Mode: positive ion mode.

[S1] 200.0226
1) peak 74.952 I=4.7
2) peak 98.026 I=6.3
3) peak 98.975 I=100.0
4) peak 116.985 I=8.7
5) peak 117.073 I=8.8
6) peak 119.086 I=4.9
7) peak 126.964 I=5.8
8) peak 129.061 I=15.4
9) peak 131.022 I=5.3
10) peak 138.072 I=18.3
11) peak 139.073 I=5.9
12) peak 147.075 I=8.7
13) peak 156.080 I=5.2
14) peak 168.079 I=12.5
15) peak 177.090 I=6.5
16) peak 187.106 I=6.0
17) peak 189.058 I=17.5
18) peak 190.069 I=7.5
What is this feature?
Likely inorganic or metal-containing ion. A better scan would help confirm this. Eluted at 6.4 min.

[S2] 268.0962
1) peak 95.089 I=6.2
2) peak 105.071 I=4.1 <C8H9+>
3) peak 123.081 I=4.3
4) peak 134.980 I=4.1
5) peak 136.061 I=14.7
6) peak 137.066 I=4.3
7) peak 144.082 I=4.1
8) peak 154.945 I=9.4
9) peak 157.091 I=3.7
10) peak 158.189 I=14.4
11) peak 184.111 I=59.4 <C13H14N+ (C3O3 lost)>
12) peak 185.111 I=9.4
13) peak 196.109 I=7.1
14) peak 208.087 I=3.9
15) peak 211.082 I=3.7
16) peak 212.108 I=35.6 <C14H14NO+ (C2O2 lost)>
17) peak 213.118 I=4.9
18) peak 268.097 I=100.0 <C16H14NO3+ (precursor)>
What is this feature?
Ion formula probably C16H14NO3+. Class: Coumarins and derivatives. Eluted at 5.7 min.
Ranked candidates for C16H15NO4 [M+H-H2O]+: 30% Coumarin 343, O=C(O)c1cc2cc3c4c(c2oc1=O)CCCN4CCC3; 70% other

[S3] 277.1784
1) peak 91.054 I=11.7 <C7H7+>
2) peak 98.976 I=8.1
3) peak 131.092 I=7.0
4) peak 155.084 I=7.2
5) peak 159.116 I=7.8 <C12H15+>
6) peak 177.092 I=18.6 <C11H13O2+>
7) peak 179.105 I=35.0 <C11H15O2+ (C6H10O lost)>
8) peak 191.086 I=10.3
9) peak 195.079 I=6.5
10) peak 206.068 I=6.2
11) peak 216.127 I=6.6
12) peak 218.108 I=9.5
13) peak 219.136 I=8.3 <C14H19O2+ (C3H6O lost)>
14) peak 221.119 I=26.3
15) peak 222.118 I=9.4
16) peak 235.168 I=100.0 <C15H23O2+ (C2H2O lost)>
17) peak 236.173 I=22.4
18) peak 277.180 I=21.1 <C17H25O3+ (precursor)>
What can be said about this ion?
Likely formula C17H24O3 ([M+H]+, ion C17H25O3+). Eluted at 7.0 min.

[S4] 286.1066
1) peak 184.112 I=9.0 <C13H14N+>
2) peak 185.115 I=1.3
3) peak 212.106 I=15.3 <C14H14NO+ (C2H2O3 lost)>
4) peak 213.110 I=2.6
5) peak 240.102 I=1.7
6) peak 268.096 I=100.0 <C16H14NO3+ (H2O lost)>
7) peak 269.100 I=13.5
8) peak 270.102 I=1.1
Which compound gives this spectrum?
[M+H]+ of C16H15NO4, probably Coumarin 343, O=C(O)c1cc2cc3c4c(c2oc1=O)CCCN4CCC3. Class: Coumarins and derivatives. Eluted at 5.2 min.
Ranked candidates for C16H15NO4 [M+H]+: 82% Coumarin 343, O=C(O)c1cc2cc3c4c(c2oc1=O)CCCN4CCC3; 18% other

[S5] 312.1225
1) peak 182.097 I=4.7 <C13H12N+>
2) peak 184.075 I=4.1 <C12H10NO+>
3) peak 210.089 I=6.0
4) peak 212.072 I=54.0 <C13H10NO2+>
5) peak 212.108 I=4.0 <C14H14NO+>
6) peak 225.080 I=6.3
7) peak 238.086 I=6.0 <C15H12NO2+ (C3H6O2 lost)>
8) peak 239.095 I=5.2
9) peak 240.102 I=61.3 <C15H14NO2+ (C3H4O2 lost)>
10) peak 241.105 I=14.4
11) peak 256.060 I=5.3 <C14H10NO4+ (C4H8 lost)>
12) peak 266.081 I=16.7 <C16H12NO3+ (C2H6O lost)>
13) peak 267.087 I=8.6
14) peak 268.060 I=11.9 <C15H10NO4+ (C3H8 lost)>
15) peak 268.100 I=4.1
16) peak 284.091 I=57.9 <C16H14NO4+ (C2H4 lost)>
17) peak 285.094 I=11.7
18) peak 312.123 I=100.0 <C18H18NO4+ (precursor)>
Annotation?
Likely formula C18H17NO4 ([M+H]+, ion C18H18NO4+). Eluted at 4.5 min.
Ranked candidates for C18H17NO4 [M+H]+: 10% CCOC(=O)c1oc2c(c1C)c(=O)n1c3c(cccc23)CCC1 (in silico); 90% other

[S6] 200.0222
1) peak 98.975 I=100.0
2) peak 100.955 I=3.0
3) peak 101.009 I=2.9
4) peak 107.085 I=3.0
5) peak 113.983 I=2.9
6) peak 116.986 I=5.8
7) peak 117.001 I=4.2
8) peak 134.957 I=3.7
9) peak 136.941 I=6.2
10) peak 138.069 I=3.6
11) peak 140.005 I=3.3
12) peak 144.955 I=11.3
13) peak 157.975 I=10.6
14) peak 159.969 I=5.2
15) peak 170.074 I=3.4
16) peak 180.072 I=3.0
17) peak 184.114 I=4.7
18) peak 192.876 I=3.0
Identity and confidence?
Likely inorganic or metal-containing ion. Eluted at 5.0 min.

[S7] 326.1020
1) peak 167.148 I=5.2
2) peak 169.069 I=5.0
3) peak 198.056 I=8.0 <C12H8NO2+>
4) peak 198.091 I=6.3 <C13H12NO+>
5) peak 226.051 I=52.5 <C13H8NO3+>
6) peak 227.053 I=7.2
7) peak 252.069 I=5.4
8) peak 254.081 I=83.4 <C15H12NO3+ (C3H4O2 lost)>
9) peak 255.087 I=17.1
10) peak 270.037 I=5.2 <C14H8NO5+ (C4H8 lost)>
11) peak 280.061 I=75.3 <C16H10NO4+ (C2H6O lost)>
12) peak 281.062 I=12.0
13) peak 282.076 I=100.0 <C16H12NO4+ (C2H4O lost)>
14) peak 283.080 I=13.3
15) peak 298.071 I=63.7 <C16H12NO5+ (C2H4 lost)>
16) peak 299.073 I=14.9
17) peak 300.088 I=7.2
18) peak 326.101 I=72.6 <C18H16NO5+ (precursor)>
What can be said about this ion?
Ion formula probably C18H16NO5+. Eluted at 4.5 min.

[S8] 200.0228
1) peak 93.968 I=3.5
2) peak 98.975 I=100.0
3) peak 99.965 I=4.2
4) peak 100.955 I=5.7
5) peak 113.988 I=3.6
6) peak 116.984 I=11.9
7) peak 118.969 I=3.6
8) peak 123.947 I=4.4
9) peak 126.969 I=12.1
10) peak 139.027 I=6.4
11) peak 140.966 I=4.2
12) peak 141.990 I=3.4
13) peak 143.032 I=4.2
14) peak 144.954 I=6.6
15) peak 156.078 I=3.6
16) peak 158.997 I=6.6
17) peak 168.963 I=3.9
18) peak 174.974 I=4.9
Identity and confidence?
Likely inorganic or metal-containing ion. Eluted at 4.0 min.

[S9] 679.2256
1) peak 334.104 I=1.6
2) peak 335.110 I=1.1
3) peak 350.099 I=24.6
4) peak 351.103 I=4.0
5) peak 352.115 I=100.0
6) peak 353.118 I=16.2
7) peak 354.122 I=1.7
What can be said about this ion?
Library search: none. Formula candidates: C32H39O16+ 0.08. Eluted at 4.6 min.

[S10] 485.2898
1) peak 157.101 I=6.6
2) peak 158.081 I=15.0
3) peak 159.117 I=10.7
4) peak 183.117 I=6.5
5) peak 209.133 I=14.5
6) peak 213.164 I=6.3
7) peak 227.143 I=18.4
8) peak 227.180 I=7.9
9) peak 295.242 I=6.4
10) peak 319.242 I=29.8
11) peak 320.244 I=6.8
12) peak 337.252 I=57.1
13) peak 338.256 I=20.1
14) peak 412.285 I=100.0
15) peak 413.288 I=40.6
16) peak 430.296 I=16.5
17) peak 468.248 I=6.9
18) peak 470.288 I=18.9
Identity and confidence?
Ion formula probably C22H46O9P+. This spectrum alone may not be enough to confirm it. Eluted at 4.8 min.

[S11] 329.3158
1) peak 86.105 I=1.1
2) peak 95.085 I=1.3
3) peak 98.985 I=8.5
4) peak 109.101 I=1.6
5) peak 118.068 I=1.0
6) peak 211.100 I=2.3
7) peak 211.206 I=5.8 <C14H27O+>
8) peak 228.105 I=1.0
9) peak 238.086 I=1.0
10) peak 242.079 I=1.0
11) peak 268.098 I=1.7
12) peak 268.263 I=100.0 <C17H34NO+ (C2H7NO lost)>
13) peak 269.117 I=2.3
14) peak 269.266 I=15.6
15) peak 270.271 I=1.7
16) peak 284.093 I=10.6
17) peak 285.092 I=2.5
What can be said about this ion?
[M+H]+ of C19H40N2O2; a weak lead is N,N-dimethyl-3-(tetradecanoylamino)propan-1-amine oxide, CCCCCCCCCCCCCC(=O)NCCC[N+](C)(C)[O-] or something close to it. Eluted at 5.6 min.
Ranked candidates for C19H40N2O2 [M+H]+: 69% N,N-dimethyl-3-(tetradecanoylamino)propan-1-amine oxide, CCCCCCCCCCCCCC(=O)NCCC[N+](C)(C)[O-]; 31% other

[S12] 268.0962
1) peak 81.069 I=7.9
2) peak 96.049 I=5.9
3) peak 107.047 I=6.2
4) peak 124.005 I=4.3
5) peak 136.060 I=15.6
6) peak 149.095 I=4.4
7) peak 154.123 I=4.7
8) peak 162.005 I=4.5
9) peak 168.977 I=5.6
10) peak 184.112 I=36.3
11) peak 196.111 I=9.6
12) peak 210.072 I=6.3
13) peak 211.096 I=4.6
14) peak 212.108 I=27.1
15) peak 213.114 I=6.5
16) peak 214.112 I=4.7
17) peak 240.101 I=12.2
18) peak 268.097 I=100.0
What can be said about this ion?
Ion formula C16H14NO3+; adduct and structure open. Eluted at 5.1 min.

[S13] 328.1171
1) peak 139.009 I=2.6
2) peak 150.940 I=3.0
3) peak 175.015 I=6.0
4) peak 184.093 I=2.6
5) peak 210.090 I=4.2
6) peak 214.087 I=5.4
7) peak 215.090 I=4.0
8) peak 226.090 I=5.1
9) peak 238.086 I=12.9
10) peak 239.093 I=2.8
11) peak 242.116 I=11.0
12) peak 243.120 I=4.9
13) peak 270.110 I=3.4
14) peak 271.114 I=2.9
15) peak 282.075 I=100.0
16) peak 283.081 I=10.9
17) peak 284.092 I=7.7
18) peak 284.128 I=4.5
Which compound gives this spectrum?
Likely metal adduct ion. Eluted at 4.9 min.

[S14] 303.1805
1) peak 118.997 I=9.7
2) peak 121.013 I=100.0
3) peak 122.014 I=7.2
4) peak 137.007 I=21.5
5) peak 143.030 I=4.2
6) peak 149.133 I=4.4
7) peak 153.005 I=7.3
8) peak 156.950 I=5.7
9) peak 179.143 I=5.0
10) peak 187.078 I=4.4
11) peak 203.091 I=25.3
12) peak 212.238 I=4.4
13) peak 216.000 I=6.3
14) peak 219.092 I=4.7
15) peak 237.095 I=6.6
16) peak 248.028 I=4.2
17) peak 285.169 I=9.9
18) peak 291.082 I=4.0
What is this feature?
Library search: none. Formula candidates: C16H23N4O2+ 0.15. Eluted at 7.2 min.

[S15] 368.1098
1) peak 137.002 I=2.8
2) peak 155.049 I=3.8 <C11H7O+>
3) peak 156.082 I=2.6
4) peak 163.105 I=2.9
5) peak 178.920 I=2.6
6) peak 184.952 I=2.7
7) peak 186.024 I=2.9
8) peak 194.076 I=3.3
9) peak 250.870 I=2.8
10) peak 310.113 I=3.4
11) peak 332.083 I=3.2
12) peak 335.029 I=3.8
13) peak 335.321 I=2.6
14) peak 350.098 I=73.2 <C18H17NNaO5+ (H2O lost)>
15) peak 351.102 I=26.6
16) peak 352.107 I=3.7
17) peak 366.097 I=5.1
18) peak 368.111 I=100.0 <C18H19NNaO6+ (precursor)>
Best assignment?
Ion formula probably C18H19NNaO6+. A better scan would help confirm this. Eluted at 3.9 min.

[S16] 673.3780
1) peak 124.999 I=6.1
2) peak 129.052 I=11.6 <C4H10NaO3+>
3) peak 133.058 I=5.9
4) peak 169.135 I=6.2
5) peak 211.131 I=7.7
6) peak 291.160 I=7.3 <C17H23O4+>
7) peak 315.103 I=29.3 <C12H20NaO8+>
8) peak 335.117 I=6.9 <C10H23O12+>
9) peak 381.263 I=27.1
10) peak 382.264 I=7.6
11) peak 389.128 I=6.3 <C13H25O13+>
12) peak 404.247 I=8.1
13) peak 503.253 I=21.7
14) peak 527.317 I=22.4 <C26H48NaO9+>
15) peak 556.245 I=6.2
16) peak 569.329 I=6.3
17) peak 609.383 I=6.7
18) peak 673.377 I=100.0 <C32H58NaO13+ (precursor)>
What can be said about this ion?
Ion formula probably C32H58NaO13+. Eluted at 6.8 min.
Ranked candidates for C32H58O13 [M+Na]+: 40% Rha-Rha-C10-C10, CCCCCCCC(CC(=O)O)OC(=O)CC(CCCCCCC)OC1OC(C)C(O)C(O)C1OC1OC(C)C(O)C(O)C1O; 4% CCCCCCCC(CC(=O)O)OC(=O)CC(CCCCCCC)OC1OC(C)C(O)C(OC2OC(C)C(O)C(O)C2O)C1O; 3% CCCCCC(C)C(CC(=O)O)OC(=O)CC(OC1OC(C)C(O)C(O)C1OC1OC(C)C(O)C(O)C1O)C(C)CCCCC; 53% other

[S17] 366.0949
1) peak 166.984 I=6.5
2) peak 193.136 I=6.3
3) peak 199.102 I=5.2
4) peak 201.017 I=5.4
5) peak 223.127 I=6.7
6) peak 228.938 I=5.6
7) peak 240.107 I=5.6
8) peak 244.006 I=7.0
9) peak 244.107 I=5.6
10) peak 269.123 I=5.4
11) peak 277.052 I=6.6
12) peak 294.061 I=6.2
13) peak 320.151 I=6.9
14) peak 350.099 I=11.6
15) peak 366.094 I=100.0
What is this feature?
Ion formula probably C18H17NNaO6+. Another ion of the same compound would help confirm this. Eluted at 4.0 min.

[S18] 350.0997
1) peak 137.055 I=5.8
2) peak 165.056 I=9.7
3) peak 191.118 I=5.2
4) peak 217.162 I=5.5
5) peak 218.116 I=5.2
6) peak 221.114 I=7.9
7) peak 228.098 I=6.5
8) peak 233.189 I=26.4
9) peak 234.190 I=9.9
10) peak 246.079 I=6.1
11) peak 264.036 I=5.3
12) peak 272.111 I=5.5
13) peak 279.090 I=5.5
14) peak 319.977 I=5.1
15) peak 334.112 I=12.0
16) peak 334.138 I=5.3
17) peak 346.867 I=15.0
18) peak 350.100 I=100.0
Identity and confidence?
Ion formula probably C18H17NNaO5+. A better scan would help confirm this. Eluted at 4.7 min.

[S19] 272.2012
1) peak 70.066 I=1.1 <C4H8N+>
2) peak 131.073 I=0.9
3) peak 132.085 I=2.0
4) peak 159.067 I=27.3
5) peak 160.076 I=4.2 <C10H10NO+>
6) peak 169.083 I=1.3
7) peak 172.076 I=10.1 <C11H10NO+>
8) peak 173.080 I=3.8
9) peak 184.077 I=2.1
10) peak 185.079 I=1.5
11) peak 186.089 I=2.1 <C12H12NO+ (C6H14 lost)>
12) peak 199.094 I=1.4
13) peak 200.108 I=0.9
14) peak 214.126 I=0.9
15) peak 217.092 I=0.9
16) peak 232.062 I=2.2
17) peak 270.186 I=0.9
18) peak 272.201 I=100.0 <C18H26NO+ (precursor)>
What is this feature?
Tentatively 2-Nonylquinolin-4(1h)-One, CCCCCCCCCc1cc(=O)c2ccccc2[nH]1 (C18H25NO, [M+H]+). Class: Quinolines and derivatives. Eluted at 6.3 min.
Ranked candidates for C18H25NO [M+H]+: 62% 2-Nonylquinolin-4(1h)-One, CCCCCCCCCc1cc(=O)c2ccccc2[nH]1; 4% 3-methyl-2-octyl-1H-quinolin-4-one, CCCCCCCCc1[nH]c2ccccc2c(=O)c1C; 34% other

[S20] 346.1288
1) peak 198.090 I=1.7
2) peak 210.090 I=2.0
3) peak 214.090 I=4.8
4) peak 226.082 I=2.3
5) peak 238.087 I=3.5
6) peak 240.066 I=1.9
7) peak 254.082 I=8.0 <C15H12NO3+ (C3H8O3 lost)>
8) peak 256.063 I=5.0
9) peak 256.096 I=2.3
10) peak 272.101 I=1.8
11) peak 280.064 I=2.7
12) peak 282.076 I=58.9 <C16H12NO4+ (C2H8O2 lost)>
13) peak 283.080 I=12.8
14) peak 298.070 I=15.2 <C16H12NO5+ (C2H8O lost)>
15) peak 299.075 I=13.8
16) peak 300.087 I=100.0 <C16H14NO5+ (C2H6O lost)>
17) peak 301.090 I=19.9
18) peak 316.080 I=2.0
Identity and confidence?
Likely formula C18H19NO6 ([M+H]+, ion C18H20NO6+). Eluted at 3.9 min.

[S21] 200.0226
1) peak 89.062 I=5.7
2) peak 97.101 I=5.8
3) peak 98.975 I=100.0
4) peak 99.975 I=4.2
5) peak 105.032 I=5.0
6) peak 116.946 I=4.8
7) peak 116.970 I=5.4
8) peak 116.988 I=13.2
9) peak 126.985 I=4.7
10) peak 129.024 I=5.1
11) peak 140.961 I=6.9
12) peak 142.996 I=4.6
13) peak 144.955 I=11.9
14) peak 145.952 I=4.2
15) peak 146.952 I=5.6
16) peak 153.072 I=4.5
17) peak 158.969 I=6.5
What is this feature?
Likely inorganic or metal-containing ion. Eluted at 5.8 min.

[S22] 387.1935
1) peak 71.048 I=8.3 <C4H7O+>
2) peak 83.051 I=6.5
3) peak 98.983 I=3.9
4) peak 101.060 I=5.8 <C5H9O2+>
5) peak 107.927 I=3.8
6) peak 129.068 I=5.5
7) peak 147.117 I=5.5 <C11H15+>
8) peak 175.015 I=100.0 <C6H8O4P+>
9) peak 176.019 I=8.5
10) peak 199.035 I=3.6
11) peak 227.048 I=5.4 <C10H12O4P+>
12) peak 231.079 I=14.5 <C10H16O4P+>
13) peak 275.069 I=17.5 <C11H16O6P+>
14) peak 276.076 I=4.5
15) peak 331.130 I=71.4 <C15H24O6P+ (C4H8 lost)>
16) peak 332.133 I=16.6
17) peak 333.139 I=4.4
18) peak 387.195 I=8.0 <C19H32O6P+ (precursor)>
Identity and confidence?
Ion formula probably C19H32O6P+. Eluted at 5.8 min.
Ranked candidates for C19H31O6P [M+H]+: 18% CC(C)(C)c1ccc(OP2(=O)OCC(CO)(CO)CO2)c(C(C)(C)C)c1 (in silico); 82% other

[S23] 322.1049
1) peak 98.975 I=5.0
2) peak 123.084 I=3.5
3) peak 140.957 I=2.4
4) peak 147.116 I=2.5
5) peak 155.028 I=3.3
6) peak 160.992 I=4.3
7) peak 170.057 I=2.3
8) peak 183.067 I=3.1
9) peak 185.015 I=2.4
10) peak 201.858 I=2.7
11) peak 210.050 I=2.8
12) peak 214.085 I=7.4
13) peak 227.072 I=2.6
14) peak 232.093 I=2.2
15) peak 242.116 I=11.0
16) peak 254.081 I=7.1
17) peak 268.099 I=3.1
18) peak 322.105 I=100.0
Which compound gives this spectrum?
Ion formula C17H17NNaO4+; adduct and structure open. Another ion of the same compound would help confirm this. Eluted at 5.3 min.

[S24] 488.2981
1) peak 98.020 I=2.2 <C2H5NNaO2+>
2) peak 136.939 I=2.5
3) peak 160.126 I=2.9
4) peak 166.976 I=1.6
5) peak 184.003 I=1.9
6) peak 209.133 I=1.9 <C16H17+>
7) peak 286.982 I=1.5
8) peak 312.034 I=1.8
9) peak 337.251 I=1.5
10) peak 338.261 I=2.3
11) peak 395.263 I=2.6
12) peak 411.250 I=2.0
13) peak 413.266 I=11.6 <C24H38NaO4+ (C2H5NO2 lost)>
14) peak 456.251 I=1.7
15) peak 470.288 I=10.8 <C26H41NNaO5+ (H2O lost)>
16) peak 471.286 I=2.3
17) peak 486.285 I=5.1
18) peak 488.298 I=100.0 <C26H43NNaO6+ (precursor)>
Best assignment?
[M+Na]+ of C26H43NO6; a weak lead is glycocholic acid, CC(CCC(=O)NCC(=O)O)C1CCC2C3C(O)CC4CC(O)CCC4(C)C3CC(O)C12C or something close to it. Class: Steroids and steroid derivatives. Eluted at 4.7 min.
Ranked candidates for C26H43NO6 [M+Na]+: 7% glycocholic acid, CC(CCC(=O)NCC(=O)O)C1CCC2C3C(O)CC4CC(O)CCC4(C)C3CC(O)C12C; 5% CC(CCC(=O)O)C1CCC2C3C(O)CC4CC(OC(=O)CN)CCC4(C)C3CC(O)C12C; 4% CC(CCC(=O)NCC(=O)O)C1CCC2C3CC(O)C4CC(O)CCC4(C)C3CC(O)C12C; 84% other

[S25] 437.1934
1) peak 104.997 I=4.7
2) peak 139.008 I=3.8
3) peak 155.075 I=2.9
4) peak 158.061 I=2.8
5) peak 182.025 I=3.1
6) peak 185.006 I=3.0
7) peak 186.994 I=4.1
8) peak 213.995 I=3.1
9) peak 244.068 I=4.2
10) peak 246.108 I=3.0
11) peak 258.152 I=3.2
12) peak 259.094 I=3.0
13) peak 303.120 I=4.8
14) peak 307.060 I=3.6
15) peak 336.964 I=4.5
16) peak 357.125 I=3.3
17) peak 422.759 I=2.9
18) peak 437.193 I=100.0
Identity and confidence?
Ion formula probably C24H30NaO6+. Another ion of the same compound would help confirm this. Eluted at 5.9 min.

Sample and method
Instrument: impact
Run type: medium control
Medium: SCFM1 artificial sputum medium
Time: 72 h
Setting: static 24-well plate, 37 C
Dataset: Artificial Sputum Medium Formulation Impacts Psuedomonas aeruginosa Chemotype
Tags: artificial sputum medium, ASM, Biofilm
Accession: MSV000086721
